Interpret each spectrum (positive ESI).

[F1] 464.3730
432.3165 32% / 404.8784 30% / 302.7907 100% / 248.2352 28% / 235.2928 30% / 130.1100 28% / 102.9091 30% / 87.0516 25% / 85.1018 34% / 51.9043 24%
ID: Ion formula probably C28H50NO4+. Much of the strong signal is not assigned to this ion. Observed at 17.8 min. CE 30.

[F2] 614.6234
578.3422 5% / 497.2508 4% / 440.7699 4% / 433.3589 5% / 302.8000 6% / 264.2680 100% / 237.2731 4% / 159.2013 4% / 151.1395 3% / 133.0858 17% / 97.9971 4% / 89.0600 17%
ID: Ion formula probably C42H80NO+. Another ion of the same compound would help confirm this. The spectrum may be mixed. Observed at 17.9 min. CE 30.

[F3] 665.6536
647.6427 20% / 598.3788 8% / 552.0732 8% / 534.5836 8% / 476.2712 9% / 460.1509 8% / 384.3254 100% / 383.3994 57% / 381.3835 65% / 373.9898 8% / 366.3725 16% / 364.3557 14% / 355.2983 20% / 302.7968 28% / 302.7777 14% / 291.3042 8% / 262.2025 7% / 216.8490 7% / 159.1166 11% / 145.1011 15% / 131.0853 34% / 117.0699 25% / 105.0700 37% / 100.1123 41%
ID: Ion formula probably C42H85N2O3+. The spectrum may be mixed. Observed at 17.9 min. CE 30.

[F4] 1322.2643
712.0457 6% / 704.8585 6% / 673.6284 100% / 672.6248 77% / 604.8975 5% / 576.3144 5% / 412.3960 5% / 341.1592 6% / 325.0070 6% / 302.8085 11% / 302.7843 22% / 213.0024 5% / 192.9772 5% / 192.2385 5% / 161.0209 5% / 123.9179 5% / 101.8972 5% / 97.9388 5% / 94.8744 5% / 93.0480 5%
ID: Ion formula probably C84H166N2NaO6+. Another ion of the same compound would help confirm this. Much of the strong signal is not assigned to this ion. Observed at 17.9 min. CE 30.

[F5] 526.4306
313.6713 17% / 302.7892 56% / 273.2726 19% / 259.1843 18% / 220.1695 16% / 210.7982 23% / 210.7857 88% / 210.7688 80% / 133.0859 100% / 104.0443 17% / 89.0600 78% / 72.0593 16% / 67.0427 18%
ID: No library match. No formula scored well. Observed at 17.9 min. CE 30.

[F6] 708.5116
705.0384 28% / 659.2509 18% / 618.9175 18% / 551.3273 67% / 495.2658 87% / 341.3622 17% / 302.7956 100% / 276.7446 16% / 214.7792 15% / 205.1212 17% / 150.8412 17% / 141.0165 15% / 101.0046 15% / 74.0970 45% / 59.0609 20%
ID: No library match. No formula scored well. Observed at 17.9 min. CE 30.

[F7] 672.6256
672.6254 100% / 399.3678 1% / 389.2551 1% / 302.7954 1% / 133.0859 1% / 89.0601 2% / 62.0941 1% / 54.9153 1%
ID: Ion formula C42H83NNaO3+; adduct and structure open. Another ion of the same compound would help confirm this. Observed at 17.9 min. CE 30.

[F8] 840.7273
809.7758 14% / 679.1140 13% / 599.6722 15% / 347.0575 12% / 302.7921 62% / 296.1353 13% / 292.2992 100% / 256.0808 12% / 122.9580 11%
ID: Ion formula probably C50H98NO8+. Observed at 17.9 min. CE 30.

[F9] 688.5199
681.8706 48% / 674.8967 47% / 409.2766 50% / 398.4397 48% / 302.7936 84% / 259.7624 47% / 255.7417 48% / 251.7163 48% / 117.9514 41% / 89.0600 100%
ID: Reads as inorganic or metal-containing ion. Observed at 18.0 min. CE 30.

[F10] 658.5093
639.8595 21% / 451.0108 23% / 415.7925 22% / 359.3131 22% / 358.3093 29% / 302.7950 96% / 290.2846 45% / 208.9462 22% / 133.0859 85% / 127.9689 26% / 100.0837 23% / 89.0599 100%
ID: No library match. No formula scored well. Observed at 18.0 min. CE 30.

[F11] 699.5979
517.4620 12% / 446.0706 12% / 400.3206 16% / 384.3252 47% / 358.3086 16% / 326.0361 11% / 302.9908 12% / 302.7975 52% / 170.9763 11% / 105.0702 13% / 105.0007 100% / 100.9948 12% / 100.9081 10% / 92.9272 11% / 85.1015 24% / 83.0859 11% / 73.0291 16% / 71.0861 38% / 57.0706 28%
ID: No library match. No formula scored well. Observed at 18.0 min. CE 30.

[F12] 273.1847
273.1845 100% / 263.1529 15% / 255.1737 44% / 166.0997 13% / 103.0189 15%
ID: Ion formula C18H25O2+; adduct and structure open. Observed at 18.0 min. CE 30.

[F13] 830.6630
689.6418 9% / 360.7250 5% / 302.7968 23% / 283.3252 5% / 185.0760 14% / 184.0730 100% [C5H15NO4P+] / 130.1588 8% [C8H20N+] / 125.1468 5% / 94.9597 6%
ID: Ion formula probably C47H93NO8P+. This scan alone may not settle the call. The spectrum may be mixed. Observed at 18.0 min. CE 30.

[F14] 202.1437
202.1434 19% [precursor] / 185.1174 36% [C10H17O3+] / 185.0807 37% / 181.9343 15% / 179.0063 92% / 171.8199 16% / 167.1063 100% [C10H15O2+] / 149.0958 25% [C10H13O+] / 149.0595 21% / 142.1593 17% / 142.1221 17% / 121.1011 18% [C9H13+] / 121.0644 16% [C8H9O+] / 107.0857 24% [C8H11+] / 82.9364 13% / 51.8971 14%
ID: Likely formula C10H16O3 ([M+NH4]+, ion C10H20NO3+). The spectrum may be mixed. Observed at 18.0 min. CE 30.

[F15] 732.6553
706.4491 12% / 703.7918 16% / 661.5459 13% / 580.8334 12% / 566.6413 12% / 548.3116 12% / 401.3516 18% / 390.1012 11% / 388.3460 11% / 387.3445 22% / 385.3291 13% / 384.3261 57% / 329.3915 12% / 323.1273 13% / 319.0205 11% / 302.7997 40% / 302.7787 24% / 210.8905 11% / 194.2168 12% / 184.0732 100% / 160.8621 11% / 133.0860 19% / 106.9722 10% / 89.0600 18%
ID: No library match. No formula scored well. The spectrum may be mixed. Observed at 18.0 min. CE 30.

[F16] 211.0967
205.0706 8% / 201.0578 7% / 194.2239 7% / 193.1223 13% / 175.1111 8% / 153.0907 32% [C9H13O2+] / 151.1118 10% / 151.0751 22% [C9H11O2+] / 149.0595 100% [C9H9O2+] / 148.8971 10% / 147.0499 11% / 147.0039 7% / 128.0191 24% / 123.0804 21% [C8H11O+] / 105.0339 44% [C7H5O+] / 91.0546 9% [C7H7+]
ID: Ion formula probably C11H15O4+. This spectrum alone may not be enough to confirm it. The spectrum may be mixed. Observed at 18.0 min. CE 30.
Candidates for C11H14O4 [M+H]+, with the chance of each: 0.50 2-(2-Hydroxyethoxy)ethyl benzoate, O=C(OCCOCCO)c1ccccc1 | 0.50 something else

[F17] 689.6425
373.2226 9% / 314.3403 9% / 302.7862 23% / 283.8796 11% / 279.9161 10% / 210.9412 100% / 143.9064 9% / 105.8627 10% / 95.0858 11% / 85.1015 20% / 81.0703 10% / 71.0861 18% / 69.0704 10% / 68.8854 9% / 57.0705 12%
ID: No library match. No formula scored well. Observed at 18.0 min. CE 30.

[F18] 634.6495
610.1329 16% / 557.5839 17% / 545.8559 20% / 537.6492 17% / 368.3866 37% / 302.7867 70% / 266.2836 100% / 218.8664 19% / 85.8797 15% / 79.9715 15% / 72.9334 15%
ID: Ion formula probably C42H84NO2+. Much of the strong signal is not assigned to this ion. Observed at 18.1 min. CE 30.

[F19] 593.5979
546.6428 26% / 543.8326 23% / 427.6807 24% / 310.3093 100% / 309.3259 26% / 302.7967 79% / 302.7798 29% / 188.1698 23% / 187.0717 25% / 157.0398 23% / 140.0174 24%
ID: Ion formula probably C38H77N2O2+. Much of the strong signal is not assigned to this ion. Observed at 18.1 min. CE 30.

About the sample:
Instrument: Thermo Q Exactive HF-X Orbitrap
Preparation in this study: Cells treated 24 h, MTBE/methanol lipid extraction with SPLASH LIPIDOMIX internal standard; reversed phase C30 LC, Q Exactive HF-X, polarity switching, MS 200-1400 m/z.
Run type: pooled QC
Method: data-dependent MS2, positive mode
Sample metadata: material: Hep3B Cells; chromatography: Reversed phase; Thermo Accucore C30 (150 x 2.1mm,2.6um)
Data set: Hep3B PNPLA3 wild type and PNPLA3(I148M) lipidomics
